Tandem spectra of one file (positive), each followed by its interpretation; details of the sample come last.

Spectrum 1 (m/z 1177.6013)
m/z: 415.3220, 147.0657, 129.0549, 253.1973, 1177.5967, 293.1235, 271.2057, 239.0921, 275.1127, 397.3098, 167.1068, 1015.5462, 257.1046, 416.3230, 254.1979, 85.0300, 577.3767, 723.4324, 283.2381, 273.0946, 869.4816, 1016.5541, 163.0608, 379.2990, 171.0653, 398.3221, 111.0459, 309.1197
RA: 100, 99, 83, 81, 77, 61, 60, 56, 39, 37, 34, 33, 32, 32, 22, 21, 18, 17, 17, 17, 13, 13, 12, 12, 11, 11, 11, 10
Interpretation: Unknown. Retention time: 4.7 min.

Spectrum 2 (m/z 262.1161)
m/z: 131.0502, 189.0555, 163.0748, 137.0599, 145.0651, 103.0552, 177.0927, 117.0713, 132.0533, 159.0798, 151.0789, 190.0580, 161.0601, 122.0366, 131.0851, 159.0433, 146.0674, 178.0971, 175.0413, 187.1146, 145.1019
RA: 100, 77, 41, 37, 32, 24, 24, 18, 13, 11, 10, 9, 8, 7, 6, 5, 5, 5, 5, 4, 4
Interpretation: Tentative composition C15H17O4+. What was isolated is the M+1 isotope of that ion. Retention time: 5.5 min.

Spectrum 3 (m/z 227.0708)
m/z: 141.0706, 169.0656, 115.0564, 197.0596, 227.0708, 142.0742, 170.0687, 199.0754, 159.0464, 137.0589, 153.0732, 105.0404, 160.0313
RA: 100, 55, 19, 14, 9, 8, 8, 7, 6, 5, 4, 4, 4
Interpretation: Tentative composition C14H11O3+. May be an in-source fragment. Retention time: 6.6 min.
Peaks:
  141.0706 = C11H9+
  169.0656 = C12H9O+
  199.0754 = C13H11O2+
  227.0708 = C14H11O3+ (precursor)

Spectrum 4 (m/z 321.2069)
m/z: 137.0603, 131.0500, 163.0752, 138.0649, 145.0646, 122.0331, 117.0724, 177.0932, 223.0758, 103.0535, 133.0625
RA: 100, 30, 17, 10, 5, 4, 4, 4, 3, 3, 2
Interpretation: Formula candidates: C19H29O4+ (score 0.42, explains 43%). Retention time: 7.1 min.

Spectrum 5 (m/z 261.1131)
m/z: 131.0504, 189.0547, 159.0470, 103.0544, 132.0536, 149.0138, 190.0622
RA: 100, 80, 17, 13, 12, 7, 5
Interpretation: [M+H]+ of C15H16O4; a weak lead is Isomeranzin, COc1ccc2ccc(=O)oc2c1CC(=O)C(C)C or something close to it. Likely class: Coumarins and derivatives. Retention time: 7.6 min.
Peaks:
  103.0544 = C8H7+
  131.0504 = C9H7O+
  189.0547 = C11H9O3+
Possible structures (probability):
  0.13 Meranzin, COc1ccc2ccc(=O)oc2c1CC(O)C(C)(C)O as [M+H-H2O]+
  0.09 Isomeranzin, COc1ccc2ccc(=O)oc2c1CC(=O)C(C)C as [M+H]+
  0.08 Meranzin, COc1ccc2ccc(=O)oc2c1CC1OC1(C)C as [M+H]+
  0.70 other

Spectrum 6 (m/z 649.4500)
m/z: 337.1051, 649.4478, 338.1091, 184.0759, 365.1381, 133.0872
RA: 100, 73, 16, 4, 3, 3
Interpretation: Tentative composition C36H64NaO8+. What was isolated is the M+2 isotope of that ion. Retention time: 7.7 min.

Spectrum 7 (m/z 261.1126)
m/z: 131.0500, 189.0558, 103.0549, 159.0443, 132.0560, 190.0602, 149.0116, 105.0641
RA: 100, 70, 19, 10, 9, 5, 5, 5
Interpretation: [M+H]+ of C15H16O4; a weak lead is Isomeranzin, COc1ccc2ccc(=O)oc2c1CC(=O)C(C)C or something close to it. Likely class: Coumarins and derivatives. Retention time: 8.1 min.
Peaks:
  103.0549 = C8H7+
  131.0500 = C9H7O+
  159.0443 = C10H7O2+
  189.0558 = C11H9O3+
Possible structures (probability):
  0.13 Meranzin, COc1ccc2ccc(=O)oc2c1CC(O)C(C)(C)O as [M+H-H2O]+
  0.09 Isomeranzin, COc1ccc2ccc(=O)oc2c1CC(=O)C(C)C as [M+H]+
  0.08 Meranzin, COc1ccc2ccc(=O)oc2c1CC1OC1(C)C as [M+H]+
  0.70 other

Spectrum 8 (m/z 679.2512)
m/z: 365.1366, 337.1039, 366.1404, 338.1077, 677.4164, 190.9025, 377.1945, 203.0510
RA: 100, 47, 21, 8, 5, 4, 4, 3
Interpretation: Formula candidates: C35H39N2O12+ (score 0.12, explains 87%); C38H40NaO10+ (score 0.09, explains 87%). Retention time: 10.9 min.

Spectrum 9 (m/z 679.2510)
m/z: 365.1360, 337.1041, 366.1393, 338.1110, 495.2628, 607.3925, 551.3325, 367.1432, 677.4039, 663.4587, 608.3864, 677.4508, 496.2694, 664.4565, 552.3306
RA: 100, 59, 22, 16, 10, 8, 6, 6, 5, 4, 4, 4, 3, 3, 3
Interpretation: Formula candidates: C35H39N2O12+ (score 0.14, explains 67%). Retention time: 11.9 min.

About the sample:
Source given for the study: food metagenome
Instrument: maXis
Extract: ethanol-water
Method: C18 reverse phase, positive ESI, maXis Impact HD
Material: food
Study: GFOP - Food - Plate1-26;28
